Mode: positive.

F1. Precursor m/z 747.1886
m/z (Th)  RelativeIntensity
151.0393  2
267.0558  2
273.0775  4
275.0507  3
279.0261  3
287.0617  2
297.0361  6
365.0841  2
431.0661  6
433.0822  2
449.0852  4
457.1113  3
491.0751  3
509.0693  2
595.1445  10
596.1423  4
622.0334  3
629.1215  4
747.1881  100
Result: Ion C36H36NaO16+, likely [M+Na]+ of C36H36O16; structure open. This scan alone may not settle the call. RT 2.6 min.
Peak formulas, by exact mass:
- 151.0393 = C8H7O3+
- 275.0507 = C12H12NaO6+
- 279.0261 = C14H8NaO5+
- 287.0617 = C8H15O11+
- 297.0361 = C14H10NaO6+
- 491.0751 = C27H16NaO8+
- 747.1881 = precursor

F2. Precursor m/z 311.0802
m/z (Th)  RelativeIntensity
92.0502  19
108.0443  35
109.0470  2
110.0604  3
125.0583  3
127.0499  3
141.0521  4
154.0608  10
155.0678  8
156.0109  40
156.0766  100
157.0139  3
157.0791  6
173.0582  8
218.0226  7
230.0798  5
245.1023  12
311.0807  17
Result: Likely Sulfadimethoxine, COc1cc(NS(=O)(=O)c2ccc(N)cc2)nc(OC)n1 (C12H14N4O4S, [M+H]+). Class: Benzene and substituted derivatives. RT 4.4 min.
Ranked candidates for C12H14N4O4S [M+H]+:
- 79% Sulfadimethoxine, COc1cc(NS(=O)(=O)c2ccc(N)cc2)nc(OC)n1
- 9% sulphamoprine, COc1cc(OC)nc(NS(=O)(=O)c2ccc(N)cc2)n1
- 5% Sulfadoxine, COc1ncnc(NS(=O)(=O)c2ccc(N)cc2)c1OC
- 7% something else
Peak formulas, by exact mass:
- 92.0502 = C6H6N+ (*c1ccc(N)cc1)
- 108.0443 = C6H6NO+
- 154.0608 = C6H8N3O2+ (*Nc1cc(OC)nc(OC)n1)
- 156.0109 = C6H6NO2S+ (*S(=O)(=O)c1ccc(N)cc1)
- 156.0766 = C6H10N3O2+ (*Nc1cc(OC)nc(OC)n1)
- 218.0226 = C6H8N3O4S+ (*S(=O)(=O)Nc1cc(OC)nc(OC)n1)
- 245.1023 = C12H13N4O2+ loss of H2O2S
- 311.0807 = precursor

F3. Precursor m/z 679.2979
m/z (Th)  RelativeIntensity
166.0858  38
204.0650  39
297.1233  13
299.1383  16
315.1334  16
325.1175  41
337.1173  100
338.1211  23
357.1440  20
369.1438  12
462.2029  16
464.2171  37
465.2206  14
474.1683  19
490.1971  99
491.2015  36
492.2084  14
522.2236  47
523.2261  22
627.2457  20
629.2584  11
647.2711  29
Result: Tentatively Hv-NCC-1, COC(=O)C1C(=O)c2c([nH]c(Cc3[nH]c(C=O)c(C)c3CCO)c2C)C1c1[nH]c(CC2NC(=O)C(C(O)CO)=C2C)c(C)c1CCC(=O)O (C35H42N4O10, [M+H]+). Class: Tetrapyrroles and derivatives. RT 4.3 min.
Ranked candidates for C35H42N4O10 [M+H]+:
- 69% Hv-NCC-1, COC(=O)C1C(=O)c2c([nH]c(Cc3[nH]c(C=O)c(C)c3CCO)c2C)C1c1[nH]c(CC2NC(=O)C(C(O)CO)=C2C)c(C)c1CCC(=O)O
- 31% something else
Peak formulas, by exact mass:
- 166.0858 = C9H12NO2+
- 204.0650 = C11H10NO3+
- 297.1233 = C17H17N2O3+
- 299.1383 = C17H19N2O3+
- 315.1334 = C17H19N2O4+
- 325.1175 = C18H17N2O4+
- 337.1173 = C19H17N2O4+
- 357.1440 = C19H21N2O5+
- 369.1438 = C20H21N2O5+
- 462.2029 = C26H28N3O5+
- 464.2171 = C26H30N3O5+
- 474.1683 = C26H24N3O6+
- 490.1971 = C27H28N3O6+
- 492.2084 = C24H32N2O9+•
- 522.2236 = C28H32N3O7+
- 627.2457 = C34H35N4O8+ loss of CH8O2
- 629.2584 = C34H37N4O8+ loss of CH6O2
- 647.2711 = C34H39N4O9+ loss of CH4O

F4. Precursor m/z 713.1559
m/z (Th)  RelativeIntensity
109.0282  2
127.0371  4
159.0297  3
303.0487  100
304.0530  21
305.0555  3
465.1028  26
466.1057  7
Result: [M+H]+ of C30H32O20; a weak lead is O=C(O)CC(=O)OCC1OC(Oc2c(-c3ccc(OC4OC(CO)C(O)C(O)C4O)c(O)c3)oc3cc(O)cc(O)c3c2=O)C(O)C(O)C1O or something close to it. Class: Flavonoids. RT 3.6 min.
Ranked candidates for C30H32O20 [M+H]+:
- 13% O=C(O)CC(=O)OCC1OC(Oc2c(-c3ccc(OC4OC(CO)C(O)C(O)C4O)c(O)c3)oc3cc(O)cc(O)c3c2=O)C(O)C(O)C1O
- 87% something else
Peak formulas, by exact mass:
- 303.0487 = C15H11O7+
- 465.1028 = C21H21O12+

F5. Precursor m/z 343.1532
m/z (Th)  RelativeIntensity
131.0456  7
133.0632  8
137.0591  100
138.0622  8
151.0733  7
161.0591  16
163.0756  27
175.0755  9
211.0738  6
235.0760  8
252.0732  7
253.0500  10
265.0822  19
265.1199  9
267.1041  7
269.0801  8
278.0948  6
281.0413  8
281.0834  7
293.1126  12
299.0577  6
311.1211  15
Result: Ion C20H23O5+, likely [M+H]+ of C20H22O5; structure open. RT 4.1 min.
Peak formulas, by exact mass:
- 137.0591 = C8H9O2+
- 161.0591 = C10H9O2+
- 163.0756 = C10H11O2+
- 175.0755 = C11H11O2+
- 269.0801 = C16H13O4+ loss of C4H10O

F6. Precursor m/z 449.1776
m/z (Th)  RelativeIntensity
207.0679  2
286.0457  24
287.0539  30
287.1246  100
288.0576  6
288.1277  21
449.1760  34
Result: Ion C21H30NaO9+, likely [M+Na]+ of C21H30O9; structure open. RT 3.8 min.
Peak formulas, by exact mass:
- 287.0539 = C13H12NaO6+
- 287.1246 = C15H20NaO4+
- 449.1760 = precursor

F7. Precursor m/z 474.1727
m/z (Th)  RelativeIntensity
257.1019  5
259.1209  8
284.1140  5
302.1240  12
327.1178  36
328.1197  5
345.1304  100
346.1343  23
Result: Likely Folinic acid, Nc1nc(=O)c2c([nH]1)NCC(CNc1ccc(C(=O)NC(CCC(=O)O)C(=O)O)cc1)N2C=O (C20H23N7O7, [M+H]+). Class: Carboxylic acids and derivatives. RT 1.1 min.
Ranked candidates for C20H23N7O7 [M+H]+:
- 74% Folinic acid, Nc1nc(=O)c2c([nH]1)NCC(CNc1ccc(C(=O)NC(CCC(=O)O)C(=O)O)cc1)N2C=O
- 5% CN1C(=O)c2nc(N)nc(=O)n2CC1CNc1ccc(C(=O)NC(CCC(=O)O)C(=O)O)cc1
- 3% 10-Formyltetrahydrofolate, Nc1nc2c(c(=O)[nH]1)NC(CN(C=O)c1ccc(C(=O)NC(CCC(=O)O)C(=O)O)cc1)CN2
- 18% something else
Peak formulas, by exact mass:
- 345.1304 = C15H17N6O4+

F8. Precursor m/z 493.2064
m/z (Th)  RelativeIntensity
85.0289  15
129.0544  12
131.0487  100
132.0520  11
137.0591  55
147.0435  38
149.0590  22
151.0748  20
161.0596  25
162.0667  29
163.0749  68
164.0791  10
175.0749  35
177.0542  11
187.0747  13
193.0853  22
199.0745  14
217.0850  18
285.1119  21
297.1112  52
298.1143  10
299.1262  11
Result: Ion C25H33O10+, likely [M+H]+ of C25H32O10; structure open. RT 3.9 min.
Peak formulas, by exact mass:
- 85.0289 = C4H5O2+
- 129.0544 = C6H9O3+
- 131.0487 = C9H7O+
- 137.0591 = C8H9O2+
- 147.0435 = C9H7O2+
- 149.0590 = C9H9O2+
- 151.0748 = C9H11O2+
- 161.0596 = C10H9O2+
- 162.0667 = C10H10O2+•
- 163.0749 = C10H11O2+
- 175.0749 = C11H11O2+
- 177.0542 = C10H9O3+
- 187.0747 = C12H11O2+
- 193.0853 = C11H13O3+
- 199.0745 = C13H11O2+
- 217.0850 = C13H13O3+
- 285.1119 = C17H17O4+
- 297.1112 = C18H17O4+
- 299.1262 = C18H19O4+

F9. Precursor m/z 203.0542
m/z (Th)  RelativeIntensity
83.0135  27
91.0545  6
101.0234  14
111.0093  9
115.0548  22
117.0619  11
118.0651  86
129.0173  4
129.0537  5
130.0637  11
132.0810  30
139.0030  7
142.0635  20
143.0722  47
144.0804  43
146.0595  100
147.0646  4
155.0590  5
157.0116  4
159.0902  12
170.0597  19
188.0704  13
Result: Ion formula C8H11O6+; adduct and structure open. This scan alone may not settle the call. Much of the strong signal is not assigned to this ion. RT 0.9 min.

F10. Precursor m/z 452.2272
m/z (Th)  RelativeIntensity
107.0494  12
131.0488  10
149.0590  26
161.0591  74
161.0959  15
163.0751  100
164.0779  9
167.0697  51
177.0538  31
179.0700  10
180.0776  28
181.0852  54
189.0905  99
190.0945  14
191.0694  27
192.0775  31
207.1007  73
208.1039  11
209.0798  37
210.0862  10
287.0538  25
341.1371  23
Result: Ion C23H34NO8+, likely [M+NH4]+ of C23H30O8; structure open. RT 3.5 min.
Peak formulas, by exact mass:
- 107.0494 = C7H7O+
- 131.0488 = C9H7O+
- 149.0590 = C9H9O2+
- 161.0591 = C10H9O2+
- 161.0959 = C11H13O+
- 163.0751 = C10H11O2+
- 167.0697 = C9H11O3+
- 177.0538 = C10H9O3+
- 179.0700 = C10H11O3+
- 180.0776 = C10H12O3+•
- 181.0852 = C10H13O3+
- 189.0905 = C12H13O2+
- 191.0694 = C11H11O3+
- 192.0775 = C11H12O3+•
- 207.1007 = C12H15O3+
- 209.0798 = C11H13O4+
- 341.1371 = C20H21O5+

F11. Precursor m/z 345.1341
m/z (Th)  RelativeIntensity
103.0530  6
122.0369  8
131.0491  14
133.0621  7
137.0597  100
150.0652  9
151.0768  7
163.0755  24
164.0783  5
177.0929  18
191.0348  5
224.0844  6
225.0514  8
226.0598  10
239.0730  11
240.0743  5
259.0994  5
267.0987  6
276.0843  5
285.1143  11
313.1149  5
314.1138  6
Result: Ion C19H21O6+, likely [M+H]+ of C19H20O6; structure open. This scan alone may not settle the call. RT 4.2 min.
Peak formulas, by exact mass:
- 131.0491 = C9H7O+
- 137.0597 = C8H9O2+
- 163.0755 = C10H11O2+
- 191.0348 = C10H7O4+

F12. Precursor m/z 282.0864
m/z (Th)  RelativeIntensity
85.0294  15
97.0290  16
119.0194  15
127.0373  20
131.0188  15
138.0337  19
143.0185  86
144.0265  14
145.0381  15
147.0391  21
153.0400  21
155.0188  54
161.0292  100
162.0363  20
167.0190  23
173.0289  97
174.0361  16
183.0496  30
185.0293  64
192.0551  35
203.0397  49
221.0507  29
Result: Fragments with one fitting formula: 97.0290 C5H5O2+. Formula: undetermined. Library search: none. RT 0.2 min.

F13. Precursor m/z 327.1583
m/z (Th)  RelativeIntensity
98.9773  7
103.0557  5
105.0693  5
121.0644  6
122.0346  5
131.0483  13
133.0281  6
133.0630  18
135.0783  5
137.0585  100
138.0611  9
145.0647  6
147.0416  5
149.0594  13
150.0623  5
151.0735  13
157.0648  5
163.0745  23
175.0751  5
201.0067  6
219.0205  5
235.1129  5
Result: Ion formula C20H23O4+; adduct and structure open. This scan alone may not settle the call. RT 3.7 min.

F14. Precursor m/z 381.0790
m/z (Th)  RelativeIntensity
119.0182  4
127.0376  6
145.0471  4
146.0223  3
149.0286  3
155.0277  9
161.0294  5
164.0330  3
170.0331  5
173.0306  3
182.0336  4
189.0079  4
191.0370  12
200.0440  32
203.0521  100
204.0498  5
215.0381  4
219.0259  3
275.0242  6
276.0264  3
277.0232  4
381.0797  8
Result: Ion formula C15H18NaO10+; adduct and structure open. This scan alone may not settle the call. RT 0.3 min.
Peak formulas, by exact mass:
- 145.0471 = C4H10NaO4+
- 200.0440 = C10H9NaO3+•
- 203.0521 = C6H12NaO6+
- 381.0797 = precursor

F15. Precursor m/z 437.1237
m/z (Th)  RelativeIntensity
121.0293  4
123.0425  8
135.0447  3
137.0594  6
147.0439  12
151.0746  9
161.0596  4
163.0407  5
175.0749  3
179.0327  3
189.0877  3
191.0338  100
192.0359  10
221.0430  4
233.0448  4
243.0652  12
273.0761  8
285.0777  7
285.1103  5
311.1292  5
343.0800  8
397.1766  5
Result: Ion C24H21O8+, likely [M+H]+ of C24H20O8; structure open. Class: Flavonoids. RT 4.1 min.
Ranked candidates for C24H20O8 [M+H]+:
- 30% O=C1CC(c2ccc(O)cc2)c2c(cc(O)c3c2OC(c2ccc(O)c(O)c2)C(O)C3)O1
- 9% O=C1CC(c2ccc(O)cc2)c2c(O)cc3c(c2O1)CC(O)C(c1ccc(O)c(O)c1)O3 (in silico)
- 61% something else
Peak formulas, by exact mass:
- 137.0594 = C8H9O2+
- 147.0439 = C9H7O2+
- 151.0746 = C9H11O2+
- 191.0338 = C10H7O4+
- 243.0652 = C14H11O4+
- 273.0761 = C15H13O5+
- 285.1103 = C17H17O4+
- 343.0800 = C18H15O7+ loss of C6H6O

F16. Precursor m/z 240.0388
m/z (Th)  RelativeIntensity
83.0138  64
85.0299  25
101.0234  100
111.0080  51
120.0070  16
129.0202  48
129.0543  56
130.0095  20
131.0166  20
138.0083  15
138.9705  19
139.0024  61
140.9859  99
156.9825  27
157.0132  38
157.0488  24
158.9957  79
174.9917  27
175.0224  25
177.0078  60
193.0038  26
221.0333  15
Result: Likely calcium adduct ion: CaC5H14NO7+. RT 0.8 min.

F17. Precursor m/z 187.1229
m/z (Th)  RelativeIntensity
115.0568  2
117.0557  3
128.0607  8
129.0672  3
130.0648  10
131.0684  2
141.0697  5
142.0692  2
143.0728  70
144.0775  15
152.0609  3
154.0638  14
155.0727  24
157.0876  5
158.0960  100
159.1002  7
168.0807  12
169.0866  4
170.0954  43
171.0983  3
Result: Tentatively Tetrahydroharman, CC1NCCc2c1[nH]c1ccccc21 (C12H14N2, [M+H]+). RT 3.0 min.
Ranked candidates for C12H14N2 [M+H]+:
- 63% Tetrahydroharman, CC1NCCc2c1[nH]c1ccccc21
- 6% 1-methyl-2,3,4,5-tetrahydro-1H-pyrido[4,3-b]indole, CC1NCCc2[nH]c3ccccc3c21
- 31% something else
Peak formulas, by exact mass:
- 130.0648 = C9H8N+ loss of C3H7N
- 141.0697 = C11H9+ loss of CH6N2
- 143.0728 = C10H9N+•
- 155.0727 = C11H9N+•
- 158.0960 = C11H12N+ loss of CH3N
- 170.0954 = C12H12N+ loss of NH3

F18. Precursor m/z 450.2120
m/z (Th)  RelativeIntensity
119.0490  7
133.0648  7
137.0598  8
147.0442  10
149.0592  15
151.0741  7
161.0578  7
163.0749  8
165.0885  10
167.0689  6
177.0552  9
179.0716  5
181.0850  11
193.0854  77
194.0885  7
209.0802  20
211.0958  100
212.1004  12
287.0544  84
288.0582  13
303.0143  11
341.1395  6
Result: Ion formula probably C23H32NO8+. RT 3.7 min.
Peak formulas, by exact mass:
- 119.0490 = C8H7O+
- 133.0648 = C9H9O+
- 137.0598 = C8H9O2+
- 147.0442 = C9H7O2+
- 149.0592 = C9H9O2+
- 163.0749 = C10H11O2+
- 177.0552 = C10H9O3+
- 181.0850 = C10H13O3+
- 193.0854 = C11H13O3+
- 209.0802 = C11H13O4+
- 211.0958 = C11H15O4+
- 341.1395 = C20H21O5+

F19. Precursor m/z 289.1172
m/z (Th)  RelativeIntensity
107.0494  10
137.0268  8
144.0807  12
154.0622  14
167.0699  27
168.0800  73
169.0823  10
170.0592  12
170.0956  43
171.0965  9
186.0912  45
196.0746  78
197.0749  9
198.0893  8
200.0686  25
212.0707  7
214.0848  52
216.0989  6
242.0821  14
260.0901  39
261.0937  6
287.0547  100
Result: Ion C15H17N2O4+, likely [M+H]+ of C15H16N2O4; structure open. RT 3.3 min.
Ranked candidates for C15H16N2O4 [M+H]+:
- 40% O=C(O)CCC1(C(=O)O)NCCc2c1[nH]c1ccccc21
- 11% CC(C(=O)O)C1(C(=O)O)NCCc2c1[nH]c1ccccc21
- 49% something else
Peak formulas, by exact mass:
- 107.0494 = C7H7O+
- 144.0807 = C10H10N+
- 154.0622 = C8H10O3+•
- 167.0699 = C9H11O3+
- 168.0800 = C12H10N+
- 170.0592 = C11H8NO+
- 170.0956 = C12H12N+
- 186.0912 = C12H12NO+
- 196.0746 = C13H10NO+ loss of C2H7NO3
- 212.0707 = C13H10NO2+ loss of C2H7NO2
- 214.0848 = C13H12NO2+ loss of C2H5NO2
- 242.0821 = C14H12NO3+ loss of CH5NO
- 260.0901 = C14H14NO4+ loss of CH3N

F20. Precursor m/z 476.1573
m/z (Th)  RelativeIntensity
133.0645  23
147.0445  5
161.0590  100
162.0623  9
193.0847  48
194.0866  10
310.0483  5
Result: Ion formula probably C20H30NO10S+. RT 1.6 min.
Peak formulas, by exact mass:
- 133.0645 = C9H9O+
- 147.0445 = C9H7O2+
- 161.0590 = C10H9O2+
- 193.0847 = C11H13O3+

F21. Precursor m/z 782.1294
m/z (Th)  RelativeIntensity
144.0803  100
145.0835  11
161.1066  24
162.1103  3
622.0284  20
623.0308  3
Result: Fragments with one fitting formula: 161.1066 C10H13N2+, 144.0803 C10H10N+. Formula: undetermined. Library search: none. RT 1.2 min.

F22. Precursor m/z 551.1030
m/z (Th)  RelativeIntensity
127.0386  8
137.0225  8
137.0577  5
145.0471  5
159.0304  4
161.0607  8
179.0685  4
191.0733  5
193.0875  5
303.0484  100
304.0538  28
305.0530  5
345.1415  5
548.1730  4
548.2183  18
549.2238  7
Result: Ion formula C24H23O15+; adduct and structure open. This scan alone may not settle the call. RT 4.0 min.
Peak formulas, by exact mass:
- 127.0386 = C6H7O3+
- 137.0225 = C7H5O3+
- 303.0484 = C15H11O7+

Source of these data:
Source given for the study: food metagenome
MS platform: maXis
Food category: food_source_plant
Setting: solid material, frozen
Extract: ethanol-water (19:1)
Method: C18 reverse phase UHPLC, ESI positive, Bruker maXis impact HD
Material: Blackberries_raw
Study: GFOP - Food - Beverage - Data set 1
